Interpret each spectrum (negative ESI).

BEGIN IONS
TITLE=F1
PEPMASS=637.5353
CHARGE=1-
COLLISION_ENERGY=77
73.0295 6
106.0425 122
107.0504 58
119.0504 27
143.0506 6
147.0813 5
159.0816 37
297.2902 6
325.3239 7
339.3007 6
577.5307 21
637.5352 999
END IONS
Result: Likely 2-octaprenylphenol, CC(C)=CCCC(C)=CCCC(C)=CCCC(C)=CCCC(C)=CCCC(C)=CCCC(C)=CCCC(C)=CCc1ccccc1O (C46H70O, [M-H]-). Likely class: Prenol lipids. Confidence 0.72. RT = 0.7 min.
Peaks: 106.0425: C7H6O-•; 107.0504: C7H7O- (piece *Cc1ccccc1O); 119.0504: C8H7O-; 143.0506: C10H7O-; 147.0813: C10H11O- (piece *C(C)=CCc1ccccc1O); 159.0816: C11H11O- (piece *CC(C)=CCc1ccccc1O); 637.5352: C46H69O- (precursor)
Ranked candidates for C46H70O [M-H]-: 72% 2-octaprenylphenol, CC(C)=CCCC(C)=CCCC(C)=CCCC(C)=CCCC(C)=CCCC(C)=CCCC(C)=CCCC(C)=CCc1ccccc1O; 28% something else

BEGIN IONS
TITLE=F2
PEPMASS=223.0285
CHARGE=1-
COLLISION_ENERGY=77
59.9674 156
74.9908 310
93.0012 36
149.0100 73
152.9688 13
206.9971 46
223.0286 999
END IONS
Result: Formula candidates: C7H11O6S- 0.80. The first would be C7H12O6S as [M-H]-. Under C7H11O6S-: peaks explained: 206.9971 C6H7O6S-, 149.0100 C4H5O6-, 93.0012 C2H5O2S-, 74.9908 C2H3OS-. RT = 0.7 min

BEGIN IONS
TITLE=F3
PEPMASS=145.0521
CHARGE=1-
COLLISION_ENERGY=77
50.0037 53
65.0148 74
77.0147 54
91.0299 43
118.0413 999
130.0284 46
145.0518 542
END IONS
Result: Likely formula C7H6N4 ([M-H]-, ion C7H5N4-). A better scan would help confirm this. Confidence 0.92. RT = 0.7 min.
Peaks: 50.0037: C3N-; 65.0148: C3HN2-; 77.0147: C4HN2-; 91.0299: C5H3N2-; 118.0413: C6H4N3-; 145.0518: C7H5N4- (precursor)
Ranked candidates for C7H6N4 [M-H]-: 4% pyrido[2,3-d]pyrimidin-4-amine, Nc1ncnc2ncccc12; 3% pyrido[4,3-d]pyrimidin-4-amine, Nc1ncnc2ccncc12; 3% 2-[2-(cyanomethyl)-1H-imidazol-5-yl]acetonitrile, N#CCc1cnc(CC#N)[nH]1; 90% something else

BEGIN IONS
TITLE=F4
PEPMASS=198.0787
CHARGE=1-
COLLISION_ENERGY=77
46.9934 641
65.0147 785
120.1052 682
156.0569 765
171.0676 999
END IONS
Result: Likely formula C10H9N5 ([M-H]-, ion C10H8N5-). Confidence 0.83. RT = 0.7 min.
Peaks: 65.0147: C3HN2-; 156.0569: C9H6N3-; 171.0676: C9H7N4-
Ranked candidates for C10H9N5 [M-H]-: 14% 4-(1H-pyrrol-2-yl)-1H-imidazo[4,5-c]pyridin-2-amine, Nc1nc2c(-c3ccc[nH]3)nccc2[nH]1; 3% 2-[3-(1H-pyrazol-5-yl)-1H-pyrrol-2-yl]-1H-imidazole, c1cc(-c2cc[nH]c2-c2ncc[nH]2)[nH]n1; 83% something else

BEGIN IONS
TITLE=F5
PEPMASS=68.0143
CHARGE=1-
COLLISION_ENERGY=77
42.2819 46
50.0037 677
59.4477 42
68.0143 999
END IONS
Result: Likely formula C3H3NO ([M-H]-, ion C3H2NO-). A better scan would help confirm this. Confidence 0.85. RT = 0.7 min.
Peaks: 50.0037: C3N-; 68.0143: C3H2NO- (precursor)

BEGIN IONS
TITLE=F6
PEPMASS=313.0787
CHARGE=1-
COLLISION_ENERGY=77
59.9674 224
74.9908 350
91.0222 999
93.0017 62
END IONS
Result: Formula candidates: C11H21O6S2- 0.90. The first would be C11H22O6S2 as [M-H]-. Under C11H21O6S2-: main product ions: 93.0017 C2H5O2S-, 91.0222 C3H7OS-, 74.9908 C2H3OS-. RT = 0.7 min

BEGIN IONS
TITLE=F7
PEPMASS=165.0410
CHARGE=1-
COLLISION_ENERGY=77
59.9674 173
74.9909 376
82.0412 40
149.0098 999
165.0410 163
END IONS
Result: Formula candidates: C6H13OS2- 0.52. The first would be C6H14OS2 as [M-H]-. Under C6H13OS2-: peaks explained: 149.0098 C5H9OS2-, 74.9909 C2H3OS-. RT = 0.7 min

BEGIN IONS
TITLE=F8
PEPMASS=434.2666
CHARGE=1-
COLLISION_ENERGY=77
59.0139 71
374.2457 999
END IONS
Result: Likely formula C21H33N3O3 ([M+CH3COO]-, ion C23H36N3O5-). Confidence 0.78. RT = 0.7 min.
Peaks: 59.0139: C2H3O2-; 374.2457: C21H32N3O3-
Ranked candidates for C21H33N3O3 [M+CH3COO]-: 49% CC(C)(C)C(=O)Nc1cc(NC(=O)C(C)(C)C)cc(NC(=O)C(C)(C)C)c1; 4% N-[3,5-bis(3-methylbutanoylamino)phenyl]-3-methylbutanamide, CC(C)CC(=O)Nc1cc(NC(=O)CC(C)C)cc(NC(=O)CC(C)C)c1; 47% something else

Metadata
Organism: Escherichia coli
Instrument: Thermo Orbitrap Exploris 240
Preparation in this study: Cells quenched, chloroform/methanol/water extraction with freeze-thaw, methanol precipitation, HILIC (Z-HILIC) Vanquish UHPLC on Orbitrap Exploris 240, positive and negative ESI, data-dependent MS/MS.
Sample metadata: treatment: untreated growth control; strain: clinical isolate; material: bacterial cell pellet; time: 4 h
Dataset: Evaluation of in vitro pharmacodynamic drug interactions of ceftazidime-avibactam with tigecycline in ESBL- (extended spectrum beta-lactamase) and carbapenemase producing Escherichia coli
